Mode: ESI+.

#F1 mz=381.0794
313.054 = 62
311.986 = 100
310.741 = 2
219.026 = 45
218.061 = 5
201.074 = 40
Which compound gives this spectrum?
Likely inorganic or metal-containing ion. This scan alone may not settle the call. It comes off at 385 s. CE 35.

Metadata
Listed for the study as a whole: Jatropha curcas, blank sample
Instrument: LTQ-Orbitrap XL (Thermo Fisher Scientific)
This injection: isolate: KDRI2022_SE15_JC0002; organism: Jatropha curcas; tissue: fruit
Study: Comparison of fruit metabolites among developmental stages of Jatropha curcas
